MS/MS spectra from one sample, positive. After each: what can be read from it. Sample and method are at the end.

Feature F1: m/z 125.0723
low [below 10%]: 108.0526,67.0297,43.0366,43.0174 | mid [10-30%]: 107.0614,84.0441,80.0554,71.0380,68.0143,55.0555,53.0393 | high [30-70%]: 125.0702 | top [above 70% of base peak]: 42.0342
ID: Precursor loses H2O to 107.0614. Low-mass fragments fit 84.0441 C4H6NO+, 67.0297 C3H3N2+, 53.0393 C4H5+, 42.0342 C2H4N+.

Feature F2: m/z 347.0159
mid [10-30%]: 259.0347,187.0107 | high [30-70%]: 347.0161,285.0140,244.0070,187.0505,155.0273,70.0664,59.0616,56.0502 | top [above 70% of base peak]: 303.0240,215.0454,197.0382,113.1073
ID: Low-mass fragments fit 113.1073 C6H13N2+, 56.0502 C3H6N+.

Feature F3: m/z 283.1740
low [below 10%]: 174.0888,130.9944,93.0706 [C7H9+],89.1109 | mid [10-30%]: 133.0868,73.0397 | high [30-70%]: 177.0847,89.0591 [C4H9O2+] | top [above 70% of base peak]: 45.0340 [C2H5O+]
ID: [M+H]+ of C12H26O7; best candidate, uncertain: Hexaethylene glycol, OCCOCCOCCOCCOCCOCCO. The call may need more than this one scan.
Possible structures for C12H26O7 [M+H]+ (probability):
  Hexaethylene glycol, OCCOCCOCCOCCOCCOCCO: 55%
  none of these: 45%

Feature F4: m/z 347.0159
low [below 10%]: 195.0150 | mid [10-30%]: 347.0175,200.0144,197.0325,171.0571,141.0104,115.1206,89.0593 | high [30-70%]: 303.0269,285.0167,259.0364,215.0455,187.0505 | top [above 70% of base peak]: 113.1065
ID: Precursor loses CO2 to 303.0269. Low-mass fragments fit 113.1065 C6H13N2+, 89.0593 C4H9O2+.

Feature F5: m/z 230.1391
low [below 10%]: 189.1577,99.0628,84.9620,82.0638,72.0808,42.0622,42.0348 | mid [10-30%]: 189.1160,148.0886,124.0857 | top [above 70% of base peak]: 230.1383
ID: Composition C12H16N5+; not identified further. A better scan would help confirm this.

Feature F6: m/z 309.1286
mid [10-30%]: 291.1187 [C11H19N2O7+],227.0913,195.0624,161.1315,130.0643 [C9H8N+],130.0481,127.0865 [C6H11N2O+] | high [30-70%]: 228.0834,225.0863 [C10H13N2O4+],142.0487 [C6H8NO3+],97.0272 [C5H5O2+],57.0694 [C4H9+] | top [above 70% of base peak]: 273.1072 [C11H17N2O6+],208.0587 [C10H10NO4+]
ID: Ion formula probably C11H21N2O8+.

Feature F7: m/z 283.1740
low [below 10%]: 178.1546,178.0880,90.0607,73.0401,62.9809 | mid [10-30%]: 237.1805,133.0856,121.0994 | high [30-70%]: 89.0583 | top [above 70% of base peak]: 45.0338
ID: Low-mass fragments fit 73.0401 C2H5N2O+, 45.0338 C2H5O+.

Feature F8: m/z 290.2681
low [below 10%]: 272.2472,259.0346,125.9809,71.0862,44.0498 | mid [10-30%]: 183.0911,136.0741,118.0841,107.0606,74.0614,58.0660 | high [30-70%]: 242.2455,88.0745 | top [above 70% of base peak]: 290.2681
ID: Ion formula probably C16H36NO3+. A better scan would help confirm this.

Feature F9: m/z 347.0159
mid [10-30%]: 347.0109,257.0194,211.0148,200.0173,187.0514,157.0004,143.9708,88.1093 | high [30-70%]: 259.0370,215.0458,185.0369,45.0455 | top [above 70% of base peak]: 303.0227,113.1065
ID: Low-mass fragments fit 113.1065 C6H13N2+.

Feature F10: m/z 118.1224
low [below 10%]: 118.1219 [C6H16NO+ precursor],100.1121 [C6H14N+],74.0961 [C4H12N+],45.0340 [C2H5O+] | mid [10-30%]: 72.0810 [C4H10N+],44.0502 [C2H6N+] | high [30-70%]: 58.0654 [C3H8N+] | top [above 70% of base peak]: 59.0734
ID: [M+H]+ of C6H15NO, probably N,N-Diethylethanolamine, CCN(CC)CCO.
Possible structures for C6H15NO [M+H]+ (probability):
  N,N-Diethylethanolamine, CCN(CC)CCO: 80%
  none of these: 20%

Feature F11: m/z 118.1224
low [below 10%]: 118.1205,100.1125 [C6H14N+],46.0650,45.0342 [C2H5O+] | mid [10-30%]: 72.0810 [C4H10N+],44.0499 [C2H6N+] | high [30-70%]: 58.0655 [C3H8N+] | top [above 70% of base peak]: 59.0735
ID: [M+H]+ of C6H15NO, probably N,N-Diethylethanolamine, CCN(CC)CCO.
Possible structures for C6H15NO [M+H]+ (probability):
  N,N-Diethylethanolamine, CCN(CC)CCO: 80%
  none of these: 20%

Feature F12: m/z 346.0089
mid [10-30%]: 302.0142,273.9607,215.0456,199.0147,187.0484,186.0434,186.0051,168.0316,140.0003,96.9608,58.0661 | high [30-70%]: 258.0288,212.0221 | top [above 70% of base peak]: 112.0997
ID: Low-mass fragments fit 58.0661 C3H8N+.

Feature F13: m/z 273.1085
mid [10-30%]: 209.0595,179.0815 [C9H11N2O2+],164.0703 [C9H10NO2+],123.0797 [C8H11O+],95.0107,68.0494 [C4H6N+],43.0179 [C2H3O+] | high [30-70%]: 208.0585,157.0592,114.0555 [C5H8NO2+],107.0612 [C6H7N2+],97.0278 [C5H5O2+],84.0425 | top [above 70% of base peak]: 130.0492 [C5H8NO3+]
ID: Ion formula probably C11H17N2O6+.

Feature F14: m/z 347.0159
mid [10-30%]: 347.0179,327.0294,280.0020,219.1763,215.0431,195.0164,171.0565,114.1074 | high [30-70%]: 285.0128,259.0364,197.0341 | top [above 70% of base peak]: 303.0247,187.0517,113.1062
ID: Precursor loses CO2 to 303.0247. Low-mass fragments fit 113.1062 C6H13N2+.

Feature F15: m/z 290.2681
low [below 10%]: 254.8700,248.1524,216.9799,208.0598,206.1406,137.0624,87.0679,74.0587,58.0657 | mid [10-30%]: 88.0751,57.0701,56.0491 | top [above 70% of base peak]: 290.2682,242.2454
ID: Ion formula probably C16H36NO3+. A better scan would help confirm this.

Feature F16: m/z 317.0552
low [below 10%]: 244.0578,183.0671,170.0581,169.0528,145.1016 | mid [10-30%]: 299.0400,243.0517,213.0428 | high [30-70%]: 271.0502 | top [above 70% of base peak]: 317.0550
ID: Precursor loses CH2O2 to 271.0502. Tentative formulas, best first: C12H15Cl2N4O2+ 0.17.

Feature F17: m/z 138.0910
low [below 10%]: 120.0761,111.1000,110.0974,109.0765,93.0550,79.0528,56.0486 [C3H6N+],43.0180 [C2H3O+] | mid [10-30%]: 106.0638,93.0684,67.0535 [C5H7+] | high [30-70%]: 121.0884 [C8H11N+•] | top [above 70% of base peak]: 138.0912 [C8H12NO+ precursor]
ID: Composition C8H12NO+; not identified further. A better scan would help confirm this.
Possible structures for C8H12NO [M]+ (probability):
  1-hydroxy-3,4,5-trimethylpyridin-1-ium, Cc1c[n+](O)cc(C)c1C: 26%
  1-hydroxy-2,3,4-trimethylpyridin-1-ium, Cc1cc[n+](O)c(C)c1C: 11%
  1-hydroxy-2,3,6-trimethylpyridin-1-ium, Cc1ccc(C)[n+](O)c1C: 6%
  1-hydroxy-2,4,5-trimethylpyridin-1-ium, Cc1cc(C)[n+](O)cc1C: 6%
  CCc1ccc(C)[n+](O)c1 (in silico): 5%
  none of these: 46%

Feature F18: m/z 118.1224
low [below 10%]: 118.1211 [C6H16NO+ precursor],100.1121 [C6H14N+],74.0961 [C4H12N+],46.0655,45.0338 [C2H5O+] | mid [10-30%]: 72.0807 [C4H10N+],44.0500 [C2H6N+] | top [above 70% of base peak]: 59.0733,58.0656 [C3H8N+]
ID: [M+H]+ of C6H15NO, probably N,N-Diethylethanolamine, CCN(CC)CCO.
Possible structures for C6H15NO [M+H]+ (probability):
  N,N-Diethylethanolamine, CCN(CC)CCO: 80%
  none of these: 20%

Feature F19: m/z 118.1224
low [below 10%]: 118.1222 [C6H16NO+ precursor],74.0958 [C4H12N+] | mid [10-30%]: 100.1125 [C6H14N+],72.0812 [C4H10N+],45.0342 [C2H5O+],44.0502 [C2H6N+] | top [above 70% of base peak]: 59.0733,58.0654 [C3H8N+]
ID: [M+H]+ of C6H15NO, probably N,N-Diethylethanolamine, CCN(CC)CCO. Class: Organonitrogen compounds.
Possible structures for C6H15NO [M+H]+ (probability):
  N,N-Diethylethanolamine, CCN(CC)CCO: 80%
  none of these: 20%

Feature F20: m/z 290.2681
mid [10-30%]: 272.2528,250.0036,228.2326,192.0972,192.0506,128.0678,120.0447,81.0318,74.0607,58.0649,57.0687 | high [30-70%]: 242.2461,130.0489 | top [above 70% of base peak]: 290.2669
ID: Ion formula probably C16H36NO3+.

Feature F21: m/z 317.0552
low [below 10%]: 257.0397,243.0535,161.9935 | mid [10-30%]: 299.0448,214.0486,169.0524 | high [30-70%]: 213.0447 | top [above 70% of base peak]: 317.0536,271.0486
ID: Precursor loses H2O to 299.0448, CH2O2 to 271.0486. Tentative formulas, best first: C15H10FN2O5+ 0.68; C10H13N4O6S+ 0.21. If right, neutral C15H9FN2O5, [M+H]+. If C15H10FN2O5+: fragment formulas: 299.0448 C15H8FN2O4+, 213.0447 C12H6FN2O+.

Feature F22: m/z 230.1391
low [below 10%]: 212.2359,186.0541,106.0411,100.9565,82.0647 [C5H8N+],57.0704 [C4H9+] | mid [10-30%]: 194.1539,189.1128 [C10H13N4+],149.0805,148.0876 [C8H10N3+],124.0864 [C6H10N3+],66.0328 [C4H4N+],44.0499 [C2H6N+] | top [above 70% of base peak]: 230.1400 [C12H16N5+ precursor]
ID: Ion formula probably C12H16N5+. The call may need more than this one scan.

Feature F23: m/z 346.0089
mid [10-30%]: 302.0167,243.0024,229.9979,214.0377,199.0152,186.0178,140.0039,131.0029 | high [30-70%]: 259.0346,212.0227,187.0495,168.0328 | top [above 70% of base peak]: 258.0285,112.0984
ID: No confident match or formula.

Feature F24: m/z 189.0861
low [below 10%]: 131.0612,58.0662 | mid [10-30%]: 97.0739,86.0583,74.0602 [C3H8NO+] | top [above 70% of base peak]: 102.0538 [C4H8NO2+],56.0497 [C3H6N+]
ID: Likely formula C7H12N2O4 ([M+H]+, ion C7H13N2O4+). Class: Carboxylic acids and derivatives.
Possible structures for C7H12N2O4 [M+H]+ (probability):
  2-[3-(carboxymethyl)imidazolidin-1-yl]acetic acid, O=C(O)CN1CCN(CC(=O)O)C1: 28%
  none of these: 72%

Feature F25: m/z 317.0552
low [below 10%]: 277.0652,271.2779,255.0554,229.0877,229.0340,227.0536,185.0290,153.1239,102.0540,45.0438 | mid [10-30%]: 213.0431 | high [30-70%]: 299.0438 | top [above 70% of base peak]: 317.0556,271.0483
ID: Precursor loses H2O to 299.0438. Low-mass fragments fit 102.0540 C4H8NO2+. Tentative formulas, best first: C10H13N4O6S+ 0.15.

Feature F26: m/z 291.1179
mid [10-30%]: 180.0620,179.0765,136.0751 [C8H10NO+],122.0775,111.0460,45.0342 [C2H5O+],41.0381 [C3H5+] | high [30-70%]: 114.0539 [C5H8NO2+],86.0590 [C4H8NO+],84.0425,68.0502 [C4H6N+] | top [above 70% of base peak]: 243.2505,208.0573,130.0489 [C5H8NO3+]
ID: Ion formula probably C11H19N2O7+. Class: Carboxylic acids and derivatives.

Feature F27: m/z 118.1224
low [below 10%]: 100.1121 [C6H14N+],74.0970 [C4H12N+],46.0649 [C2H8N+] | mid [10-30%]: 72.0817 [C4H10N+],45.0347 | high [30-70%]: 58.0655 [C3H8N+],44.0502 [C2H6N+] | top [above 70% of base peak]: 59.0733
ID: [M+H]+ of C6H15NO, probably N,N-Diethylethanolamine, CCN(CC)CCO.
Possible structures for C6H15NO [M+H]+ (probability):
  N,N-Diethylethanolamine, CCN(CC)CCO: 80%
  none of these: 20%

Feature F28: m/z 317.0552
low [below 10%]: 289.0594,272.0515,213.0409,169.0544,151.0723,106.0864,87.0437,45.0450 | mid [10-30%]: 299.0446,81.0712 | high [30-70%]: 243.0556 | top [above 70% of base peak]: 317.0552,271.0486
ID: Precursor loses H2O to 299.0446, CH2O2 to 271.0486, C2H2O3 to 243.0556. Low-mass fragments fit 106.0864 C4H12NO2+, 87.0437 C4H7O2+. Tentative formulas, best first: C10H13N4O6S+ 0.19.

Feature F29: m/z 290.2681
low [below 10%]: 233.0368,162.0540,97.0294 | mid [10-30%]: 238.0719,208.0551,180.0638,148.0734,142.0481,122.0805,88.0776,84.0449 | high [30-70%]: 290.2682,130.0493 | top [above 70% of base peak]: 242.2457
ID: Likely formula C16H35NO3 ([M+H]+, ion C16H36NO3+).

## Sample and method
Source: Homo sapiens
MS platform: 6545 Q-TOF LC/MS
Study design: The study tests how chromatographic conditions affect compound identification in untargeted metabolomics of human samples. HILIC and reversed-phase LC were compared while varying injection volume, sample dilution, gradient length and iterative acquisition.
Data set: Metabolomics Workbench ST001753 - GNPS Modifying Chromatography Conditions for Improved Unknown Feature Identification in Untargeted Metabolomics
